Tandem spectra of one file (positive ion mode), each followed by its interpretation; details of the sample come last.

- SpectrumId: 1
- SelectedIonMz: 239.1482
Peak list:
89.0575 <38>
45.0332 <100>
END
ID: [M+H]+ of C10H22O6; best candidate, uncertain: pentaethylene glycol, OCCOCCOCCOCCOCCO. Likely class: Organooxygen compounds. Observed at 63 s.
Fragment ions: 45.0332 C2H5O+ (loss of C8H18O5)
Chance of each structure for C10H22O6 [M+H]+: 66% pentaethylene glycol, OCCOCCOCCOCCOCCO | 34% other

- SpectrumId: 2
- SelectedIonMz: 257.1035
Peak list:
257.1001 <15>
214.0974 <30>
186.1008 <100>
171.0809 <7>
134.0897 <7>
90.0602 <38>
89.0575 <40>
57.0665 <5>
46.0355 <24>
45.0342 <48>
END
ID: [M+H]+ of C13H12N4O2, probably Lumiflavin, Cc1cc2nc3c(O)nc(=O)nc-3n(C)c2cc1C. Likely class: Pteridines and derivatives. Observed at 63 s.
Fragment ions: 45.0342 C2H5O+ | 186.1008 C11H12N3+ (loss of C2HNO2) | 214.0974 C12H12N3O+ (loss of HNCO) | 257.1001 precursor
Chance of each structure for C13H12N4O2 [M+H]+: 71% Lumiflavin, Cc1cc2nc3c(O)nc(=O)nc-3n(C)c2cc1C | 29% other

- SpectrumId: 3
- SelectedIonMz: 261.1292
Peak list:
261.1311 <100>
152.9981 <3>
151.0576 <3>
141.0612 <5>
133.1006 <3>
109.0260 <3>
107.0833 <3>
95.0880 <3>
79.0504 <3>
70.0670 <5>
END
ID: No annotation. Observed at 63 s.

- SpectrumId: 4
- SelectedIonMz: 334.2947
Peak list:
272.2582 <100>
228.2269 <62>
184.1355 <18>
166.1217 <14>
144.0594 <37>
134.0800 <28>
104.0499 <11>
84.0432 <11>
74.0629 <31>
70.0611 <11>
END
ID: Fragments with one fitting formula: 134.0800 C5H12NO3+, 104.0499 C7H6N+. Observed at 64 s.

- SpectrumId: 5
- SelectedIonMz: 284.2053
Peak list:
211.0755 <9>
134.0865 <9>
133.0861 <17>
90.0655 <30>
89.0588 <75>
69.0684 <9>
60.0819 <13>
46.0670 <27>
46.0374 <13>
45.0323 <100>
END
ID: Fragments with one fitting formula: 69.0684 C5H9+, 60.0819 C3H10N+, 45.0323 C2H5O+. The spectrum may be mixed. Observed at 64 s.

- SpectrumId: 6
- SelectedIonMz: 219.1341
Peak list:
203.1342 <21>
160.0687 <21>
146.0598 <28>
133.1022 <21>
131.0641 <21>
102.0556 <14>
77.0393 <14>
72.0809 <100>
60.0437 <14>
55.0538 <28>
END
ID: Fragments with one fitting formula: 102.0556 C4H8NO2+, 72.0809 C4H10N+, 60.0437 C2H6NO+, 55.0538 C4H7+. Observed at 65 s.

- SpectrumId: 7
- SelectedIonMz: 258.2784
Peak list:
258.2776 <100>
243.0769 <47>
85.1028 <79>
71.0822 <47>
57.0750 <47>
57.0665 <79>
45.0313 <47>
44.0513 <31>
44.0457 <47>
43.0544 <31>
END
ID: Tentative composition C16H36NO+. Some main peaks are unassigned, so the spectrum may be mixed. Observed at 65 s.

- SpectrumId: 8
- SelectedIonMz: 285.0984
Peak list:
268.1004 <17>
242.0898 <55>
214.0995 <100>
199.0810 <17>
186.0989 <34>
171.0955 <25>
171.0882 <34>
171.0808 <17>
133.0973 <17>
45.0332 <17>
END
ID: Fragments with one fitting formula: 45.0332 C2H5O+. Observed at 65 s.

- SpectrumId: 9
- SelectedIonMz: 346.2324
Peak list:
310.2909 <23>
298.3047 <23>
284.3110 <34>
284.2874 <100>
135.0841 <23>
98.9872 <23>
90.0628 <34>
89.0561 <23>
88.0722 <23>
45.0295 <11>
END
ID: Tentative composition C14H34NO8+. What was isolated is the M+2 isotope of that ion. The spectrum may be mixed. Observed at 65 s.

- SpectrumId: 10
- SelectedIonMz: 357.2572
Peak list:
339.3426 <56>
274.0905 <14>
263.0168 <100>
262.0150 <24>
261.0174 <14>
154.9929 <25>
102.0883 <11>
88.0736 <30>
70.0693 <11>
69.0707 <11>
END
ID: Fragments with one fitting formula: 69.0707 C5H9+. The spectrum may be mixed. Observed at 65 s.

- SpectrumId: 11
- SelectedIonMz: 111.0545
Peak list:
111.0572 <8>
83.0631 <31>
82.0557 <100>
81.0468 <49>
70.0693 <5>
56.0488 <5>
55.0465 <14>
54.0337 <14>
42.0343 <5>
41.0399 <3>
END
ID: Fragments with one fitting formula: 54.0337 C3H4N+, 42.0343 C2H4N+. Observed at 65 s.

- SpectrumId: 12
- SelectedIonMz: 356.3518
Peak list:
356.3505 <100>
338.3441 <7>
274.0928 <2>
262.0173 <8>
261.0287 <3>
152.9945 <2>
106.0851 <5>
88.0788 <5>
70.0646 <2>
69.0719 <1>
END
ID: Composition C22H46NO2+; not identified further. A better scan would help confirm this. Observed at 65 s.

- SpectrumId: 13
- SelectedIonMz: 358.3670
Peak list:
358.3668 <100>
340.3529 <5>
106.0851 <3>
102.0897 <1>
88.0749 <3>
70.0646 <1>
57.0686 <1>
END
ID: Composition C22H48NO2+; not identified further. Observed at 65 s.
Fragment ions: 57.0686 C4H9+ | 358.3668 precursor

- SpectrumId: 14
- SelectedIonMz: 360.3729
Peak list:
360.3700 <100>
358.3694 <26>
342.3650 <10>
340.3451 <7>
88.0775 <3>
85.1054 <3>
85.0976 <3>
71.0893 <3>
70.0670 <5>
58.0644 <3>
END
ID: Tentative composition C22H48NO2+. What was isolated is the M+2 isotope of that ion. Observed at 65 s.

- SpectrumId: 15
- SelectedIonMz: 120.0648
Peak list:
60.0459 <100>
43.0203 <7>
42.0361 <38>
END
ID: Tentative composition C4H10NO3+. This ion alone may not settle the call. Observed at 66 s.
Fragment ions: 60.0459 C2H6NO+ (loss of C2H4O2)

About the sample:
Source: Homo sapiens
Instrument: ABI Sciex 6600 TripleTOF
Study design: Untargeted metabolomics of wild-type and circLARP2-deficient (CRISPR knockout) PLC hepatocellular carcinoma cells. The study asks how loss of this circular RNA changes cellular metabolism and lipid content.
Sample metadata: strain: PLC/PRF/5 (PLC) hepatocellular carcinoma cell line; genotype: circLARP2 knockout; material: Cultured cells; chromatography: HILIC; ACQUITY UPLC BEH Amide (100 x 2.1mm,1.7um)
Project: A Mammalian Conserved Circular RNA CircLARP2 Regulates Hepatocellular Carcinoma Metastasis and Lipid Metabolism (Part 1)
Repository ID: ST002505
